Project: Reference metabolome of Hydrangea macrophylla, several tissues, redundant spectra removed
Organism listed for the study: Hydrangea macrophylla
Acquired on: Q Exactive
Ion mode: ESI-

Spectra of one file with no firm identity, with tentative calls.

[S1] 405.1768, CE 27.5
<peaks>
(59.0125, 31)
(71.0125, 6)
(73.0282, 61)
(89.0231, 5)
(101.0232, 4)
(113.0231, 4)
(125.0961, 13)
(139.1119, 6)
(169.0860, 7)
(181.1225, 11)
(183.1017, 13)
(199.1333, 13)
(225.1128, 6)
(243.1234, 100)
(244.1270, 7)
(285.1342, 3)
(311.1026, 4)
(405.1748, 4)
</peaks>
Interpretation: Ion C18H29O10-, likely [M-H]- of C18H30O10; structure open.

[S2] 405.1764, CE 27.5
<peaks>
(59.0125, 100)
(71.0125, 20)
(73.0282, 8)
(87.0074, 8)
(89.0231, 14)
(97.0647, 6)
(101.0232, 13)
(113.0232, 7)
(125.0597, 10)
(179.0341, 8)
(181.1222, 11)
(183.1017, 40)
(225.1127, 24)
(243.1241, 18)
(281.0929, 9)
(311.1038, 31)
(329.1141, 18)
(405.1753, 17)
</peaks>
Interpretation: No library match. No confident formula. Neutral losses: C6H10O5 to 243.1241, C6H12O6 to 225.1127.

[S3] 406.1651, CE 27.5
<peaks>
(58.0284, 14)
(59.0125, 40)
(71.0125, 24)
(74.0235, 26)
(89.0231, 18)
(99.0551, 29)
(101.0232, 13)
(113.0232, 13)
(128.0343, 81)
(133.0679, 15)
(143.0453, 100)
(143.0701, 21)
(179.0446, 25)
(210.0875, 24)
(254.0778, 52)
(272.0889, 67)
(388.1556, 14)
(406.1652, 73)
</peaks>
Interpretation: The ion is C16H28N3O7S-.

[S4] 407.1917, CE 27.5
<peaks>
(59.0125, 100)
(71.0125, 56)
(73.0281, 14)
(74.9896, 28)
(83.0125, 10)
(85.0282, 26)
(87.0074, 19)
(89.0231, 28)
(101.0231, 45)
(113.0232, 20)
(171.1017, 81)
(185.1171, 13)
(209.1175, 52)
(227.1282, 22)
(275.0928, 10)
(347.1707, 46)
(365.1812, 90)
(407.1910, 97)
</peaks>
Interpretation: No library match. No confident formula. Neutral losses: C2H2O to 365.1812, C2H4O2 to 347.1707, C6H12O6 to 227.1282.

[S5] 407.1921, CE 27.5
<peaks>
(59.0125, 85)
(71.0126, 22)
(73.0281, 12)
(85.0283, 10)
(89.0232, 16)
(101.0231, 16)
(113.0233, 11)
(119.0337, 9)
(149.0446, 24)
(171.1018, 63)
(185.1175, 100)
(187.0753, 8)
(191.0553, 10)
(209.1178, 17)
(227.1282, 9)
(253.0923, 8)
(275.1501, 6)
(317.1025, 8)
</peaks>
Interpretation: Ion C18H31O10-, likely [M-H]- of C18H32O10; structure open.

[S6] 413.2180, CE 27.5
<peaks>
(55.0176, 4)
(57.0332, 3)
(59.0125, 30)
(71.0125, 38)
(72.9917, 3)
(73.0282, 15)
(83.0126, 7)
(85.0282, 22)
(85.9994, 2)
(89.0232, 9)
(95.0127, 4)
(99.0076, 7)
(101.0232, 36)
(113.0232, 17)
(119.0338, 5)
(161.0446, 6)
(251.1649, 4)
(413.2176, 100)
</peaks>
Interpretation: Tentative composition C21H33O8-. The call may need more than this one scan.

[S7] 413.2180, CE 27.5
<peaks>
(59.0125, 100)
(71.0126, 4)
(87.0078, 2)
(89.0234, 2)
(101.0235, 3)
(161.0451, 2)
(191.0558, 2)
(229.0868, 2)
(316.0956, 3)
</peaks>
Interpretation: Tentative composition C21H33O8-. The call may need more than this one scan.

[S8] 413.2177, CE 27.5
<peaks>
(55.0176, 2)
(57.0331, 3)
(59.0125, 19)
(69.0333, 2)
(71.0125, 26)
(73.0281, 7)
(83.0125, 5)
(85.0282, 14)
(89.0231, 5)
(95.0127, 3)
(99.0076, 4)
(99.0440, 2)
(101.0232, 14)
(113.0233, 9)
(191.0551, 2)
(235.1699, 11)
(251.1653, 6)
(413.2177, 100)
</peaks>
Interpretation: Tentative composition C21H33O8-. The call may need more than this one scan.

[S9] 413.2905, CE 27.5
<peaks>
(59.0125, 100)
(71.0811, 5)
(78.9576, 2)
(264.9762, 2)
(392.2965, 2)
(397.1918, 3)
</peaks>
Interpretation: Ion C23H41O6-, likely [M-H]- of C23H42O6; structure open.

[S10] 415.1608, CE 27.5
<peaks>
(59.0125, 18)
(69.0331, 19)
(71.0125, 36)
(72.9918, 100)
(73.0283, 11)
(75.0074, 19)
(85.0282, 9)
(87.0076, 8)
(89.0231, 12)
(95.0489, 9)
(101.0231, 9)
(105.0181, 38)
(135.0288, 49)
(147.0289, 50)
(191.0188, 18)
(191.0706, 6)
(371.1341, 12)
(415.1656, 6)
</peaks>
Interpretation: Tentative composition C19H27O10-.

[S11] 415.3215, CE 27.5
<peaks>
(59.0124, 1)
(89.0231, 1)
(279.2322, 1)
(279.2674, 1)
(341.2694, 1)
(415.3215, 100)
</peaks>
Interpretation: The ion is C27H43O3-.

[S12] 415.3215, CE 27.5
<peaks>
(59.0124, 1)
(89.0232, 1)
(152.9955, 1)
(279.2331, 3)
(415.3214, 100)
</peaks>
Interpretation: Ion C27H43O3-, likely [M-H]- of C27H44O3; structure open. Confidence 0.74.
Peak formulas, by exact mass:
279.2331: C18H31O2-
415.3214: C27H43O3- (precursor)

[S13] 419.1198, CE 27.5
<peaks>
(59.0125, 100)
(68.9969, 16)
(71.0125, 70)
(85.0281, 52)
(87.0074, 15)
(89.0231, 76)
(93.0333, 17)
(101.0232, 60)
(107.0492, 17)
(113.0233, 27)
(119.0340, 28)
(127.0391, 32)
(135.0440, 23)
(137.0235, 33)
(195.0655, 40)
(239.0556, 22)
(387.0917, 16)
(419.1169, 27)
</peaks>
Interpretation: Ion C17H23O12-, likely [M-H]- of C17H24O12; structure open.

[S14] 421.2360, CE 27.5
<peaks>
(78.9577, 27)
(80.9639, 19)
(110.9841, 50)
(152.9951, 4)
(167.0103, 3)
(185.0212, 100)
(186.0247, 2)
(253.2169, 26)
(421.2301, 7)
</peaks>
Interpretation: Tentative composition C20H38O7P-. The call may need more than this one scan.

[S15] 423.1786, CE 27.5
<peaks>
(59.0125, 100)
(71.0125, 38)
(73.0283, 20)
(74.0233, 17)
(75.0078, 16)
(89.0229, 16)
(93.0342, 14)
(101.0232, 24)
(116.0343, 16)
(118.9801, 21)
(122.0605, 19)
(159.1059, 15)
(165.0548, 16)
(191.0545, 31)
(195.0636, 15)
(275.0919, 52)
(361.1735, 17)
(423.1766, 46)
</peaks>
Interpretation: Tentative composition C21H23N6O4-. Confidence 0.75.
Peak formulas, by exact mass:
93.0342: C6H5O-
122.0605: C7H8NO-
159.1059: C11H13N-•
165.0548: C7H7N3O2-•
195.0636: C6H7N6O2-
275.0919: C13H13N3O4-•
423.1766: C21H23N6O4- (precursor)

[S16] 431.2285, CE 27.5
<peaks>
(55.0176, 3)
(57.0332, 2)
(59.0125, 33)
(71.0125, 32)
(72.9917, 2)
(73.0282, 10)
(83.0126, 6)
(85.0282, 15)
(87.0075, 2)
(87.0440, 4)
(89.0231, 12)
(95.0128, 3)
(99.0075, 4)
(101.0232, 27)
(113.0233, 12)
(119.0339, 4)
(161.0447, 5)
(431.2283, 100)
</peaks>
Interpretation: Tentative composition C21H35O9-. The call may need more than this one scan.

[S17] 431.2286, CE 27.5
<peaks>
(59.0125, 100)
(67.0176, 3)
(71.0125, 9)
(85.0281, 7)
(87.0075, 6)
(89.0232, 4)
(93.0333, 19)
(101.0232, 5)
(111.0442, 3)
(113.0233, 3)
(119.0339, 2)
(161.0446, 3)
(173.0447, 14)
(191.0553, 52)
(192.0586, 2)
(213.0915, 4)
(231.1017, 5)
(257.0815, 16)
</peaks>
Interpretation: Tentative composition C21H35O9-. The call may need more than this one scan.

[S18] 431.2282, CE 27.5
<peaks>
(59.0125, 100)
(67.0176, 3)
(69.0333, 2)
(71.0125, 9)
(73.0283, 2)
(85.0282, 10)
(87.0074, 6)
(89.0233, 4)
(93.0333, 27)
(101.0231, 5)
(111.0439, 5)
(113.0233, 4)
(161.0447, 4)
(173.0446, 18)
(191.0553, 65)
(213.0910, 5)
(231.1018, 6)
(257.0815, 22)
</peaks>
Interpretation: Tentative composition C21H35O9-. The call may need more than this one scan.

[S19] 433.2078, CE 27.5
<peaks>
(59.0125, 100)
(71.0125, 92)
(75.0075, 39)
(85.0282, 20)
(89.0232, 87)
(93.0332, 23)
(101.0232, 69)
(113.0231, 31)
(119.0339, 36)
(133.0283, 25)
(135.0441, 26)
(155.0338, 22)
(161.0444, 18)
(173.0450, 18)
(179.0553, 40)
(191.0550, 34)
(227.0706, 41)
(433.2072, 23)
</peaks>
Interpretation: Tentative composition C20H33O10-. The call may need more than this one scan.

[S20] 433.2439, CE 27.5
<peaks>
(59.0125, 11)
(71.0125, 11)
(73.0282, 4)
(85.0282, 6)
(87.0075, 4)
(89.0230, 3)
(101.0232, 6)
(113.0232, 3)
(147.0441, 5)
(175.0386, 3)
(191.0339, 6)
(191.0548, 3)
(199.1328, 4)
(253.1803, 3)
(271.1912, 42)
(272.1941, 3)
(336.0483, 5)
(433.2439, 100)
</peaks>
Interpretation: Ion C21H37O9-, likely [M-H]- of C21H38O9; structure open.

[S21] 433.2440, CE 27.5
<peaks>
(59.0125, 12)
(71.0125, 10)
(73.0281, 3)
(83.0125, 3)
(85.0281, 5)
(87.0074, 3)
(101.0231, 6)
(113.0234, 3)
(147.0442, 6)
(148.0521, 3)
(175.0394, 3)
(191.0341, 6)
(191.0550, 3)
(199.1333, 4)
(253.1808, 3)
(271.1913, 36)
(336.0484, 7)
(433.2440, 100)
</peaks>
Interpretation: Ion C21H37O9-, likely [M-H]- of C21H38O9; structure open.

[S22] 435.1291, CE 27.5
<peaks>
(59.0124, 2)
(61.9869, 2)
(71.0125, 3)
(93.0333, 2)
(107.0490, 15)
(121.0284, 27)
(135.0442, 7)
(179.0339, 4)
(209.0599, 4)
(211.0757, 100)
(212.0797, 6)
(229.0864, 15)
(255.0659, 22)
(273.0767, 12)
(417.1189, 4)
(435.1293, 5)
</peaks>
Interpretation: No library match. No confident formula. Neutral losses: C6H10O5 to 273.0767, C6H12O6 to 255.0659.

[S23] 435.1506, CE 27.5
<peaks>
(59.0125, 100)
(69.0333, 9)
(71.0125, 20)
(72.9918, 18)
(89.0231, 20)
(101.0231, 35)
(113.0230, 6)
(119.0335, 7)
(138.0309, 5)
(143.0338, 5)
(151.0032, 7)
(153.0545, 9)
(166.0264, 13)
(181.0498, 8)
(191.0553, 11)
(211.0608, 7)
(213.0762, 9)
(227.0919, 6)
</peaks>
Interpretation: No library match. No confident formula. By mass alone: 166.0264 C6H4N3O3-, 138.0309 C5H4N3O2-.

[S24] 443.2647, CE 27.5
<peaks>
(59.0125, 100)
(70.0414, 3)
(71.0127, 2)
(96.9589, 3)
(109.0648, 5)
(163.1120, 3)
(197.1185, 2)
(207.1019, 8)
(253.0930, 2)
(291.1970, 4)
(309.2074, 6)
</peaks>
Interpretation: Tentative composition C23H39O8-. The call may need more than this one scan.

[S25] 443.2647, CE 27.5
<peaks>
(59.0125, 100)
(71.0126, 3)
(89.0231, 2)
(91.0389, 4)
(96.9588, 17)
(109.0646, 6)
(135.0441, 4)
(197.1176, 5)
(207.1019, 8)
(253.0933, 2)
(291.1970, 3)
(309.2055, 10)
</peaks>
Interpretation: Tentative composition C23H39O8-. The call may need more than this one scan.
